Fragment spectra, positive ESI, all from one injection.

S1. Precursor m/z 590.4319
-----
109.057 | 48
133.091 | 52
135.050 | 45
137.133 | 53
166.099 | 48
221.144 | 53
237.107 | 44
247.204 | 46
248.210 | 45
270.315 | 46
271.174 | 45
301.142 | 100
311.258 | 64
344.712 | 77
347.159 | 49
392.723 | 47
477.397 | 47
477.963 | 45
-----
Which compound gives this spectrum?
Tentative composition C31H60NO9+. This scan alone may not settle the call. Much of the strong signal is not assigned to this ion. Retention time: 7.1 min.

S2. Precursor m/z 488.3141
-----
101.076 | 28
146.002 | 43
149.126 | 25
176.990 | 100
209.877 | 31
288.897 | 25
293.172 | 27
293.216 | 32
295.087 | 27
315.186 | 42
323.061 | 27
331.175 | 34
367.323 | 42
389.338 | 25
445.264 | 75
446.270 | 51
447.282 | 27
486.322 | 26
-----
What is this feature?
Tentative composition C23H48NNaO6P+. Another ion of the same compound would help confirm this. Retention time: 7.3 min.

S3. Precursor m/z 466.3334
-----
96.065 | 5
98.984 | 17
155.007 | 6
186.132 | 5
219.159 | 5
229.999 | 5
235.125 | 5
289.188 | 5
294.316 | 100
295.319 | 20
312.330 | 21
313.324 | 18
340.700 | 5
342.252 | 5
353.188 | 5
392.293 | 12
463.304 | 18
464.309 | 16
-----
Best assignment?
Likely formula C23H48NO6P ([M+H]+, ion C23H49NO6P+). Retention time: 7.3 min.
Peak assignments: 98.984: H4O4P+; 294.316: C20H40N+; 312.330: C20H42NO+; 392.293: C20H43NO4P+ loss of C3H6O2

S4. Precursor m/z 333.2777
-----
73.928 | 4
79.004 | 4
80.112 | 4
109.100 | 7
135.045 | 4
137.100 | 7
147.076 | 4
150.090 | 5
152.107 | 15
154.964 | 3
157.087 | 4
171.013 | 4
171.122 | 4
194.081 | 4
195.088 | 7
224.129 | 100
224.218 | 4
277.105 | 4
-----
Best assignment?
Tentative composition C20H38NaO2+. Another ion of the same compound would help confirm this. Much of the strong signal is not assigned to this ion. Retention time: 7.8 min.

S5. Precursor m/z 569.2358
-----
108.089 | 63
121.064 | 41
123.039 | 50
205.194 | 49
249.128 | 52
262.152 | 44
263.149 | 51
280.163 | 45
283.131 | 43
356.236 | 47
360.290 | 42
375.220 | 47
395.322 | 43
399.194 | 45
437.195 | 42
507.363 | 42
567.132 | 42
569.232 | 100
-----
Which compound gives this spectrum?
Tentative composition C29H38NaO10+. Retention time: 8.2 min.
Peak assignments: 249.128: C18H17O+; 263.149: C12H23O6+; 375.220: C22H31O5+; 437.195: C24H30NaO6+; 569.232: C29H38NaO10+ (precursor)

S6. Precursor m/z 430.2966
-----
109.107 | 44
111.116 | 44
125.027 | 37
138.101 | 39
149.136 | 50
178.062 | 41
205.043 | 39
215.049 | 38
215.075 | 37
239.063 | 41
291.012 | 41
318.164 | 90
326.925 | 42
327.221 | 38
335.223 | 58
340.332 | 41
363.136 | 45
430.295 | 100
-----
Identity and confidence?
Tentative composition C24H41NNaO4+. Another ion of the same compound would help confirm this. Much of the strong signal is not assigned to this ion. Retention time: 8.3 min.

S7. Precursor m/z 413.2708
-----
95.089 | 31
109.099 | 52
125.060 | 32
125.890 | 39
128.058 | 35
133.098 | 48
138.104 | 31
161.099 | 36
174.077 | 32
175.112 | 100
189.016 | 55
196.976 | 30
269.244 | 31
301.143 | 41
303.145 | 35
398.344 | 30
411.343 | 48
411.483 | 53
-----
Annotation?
Tentative composition C24H38NaO4+. This scan alone may not settle the call. Much of the strong signal is not assigned to this ion. Retention time: 9.2 min.

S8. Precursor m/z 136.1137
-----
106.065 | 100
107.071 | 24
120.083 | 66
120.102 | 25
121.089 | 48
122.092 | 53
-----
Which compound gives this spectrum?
The ion is C9H14N+. Much of the strong signal is not assigned to this ion. Retention time: 10.0 min.

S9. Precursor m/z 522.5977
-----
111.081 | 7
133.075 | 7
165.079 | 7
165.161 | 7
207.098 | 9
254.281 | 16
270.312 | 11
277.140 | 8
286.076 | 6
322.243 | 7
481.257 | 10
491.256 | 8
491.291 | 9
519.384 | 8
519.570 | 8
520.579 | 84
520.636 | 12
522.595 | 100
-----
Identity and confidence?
Tentative composition C36H76N+. Retention time: 10.9 min.

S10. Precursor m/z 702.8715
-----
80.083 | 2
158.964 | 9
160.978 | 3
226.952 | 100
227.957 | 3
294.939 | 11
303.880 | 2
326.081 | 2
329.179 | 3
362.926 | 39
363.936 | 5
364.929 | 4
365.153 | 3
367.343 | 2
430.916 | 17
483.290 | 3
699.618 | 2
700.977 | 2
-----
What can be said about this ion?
Likely salt cluster ion: C10O10F15Na6+. Retention time: 13.2 min.

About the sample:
Listed for the study as a whole: Acropora, Porites
Acquired on: maXis
Run details: material: coral or algae tissue disc; extract: 70% methanol; method: maXis qTOF positive mode; setting: Flint island; transect sample: C
Project: Southern Line Islands Coral Interactions metabolome
Repository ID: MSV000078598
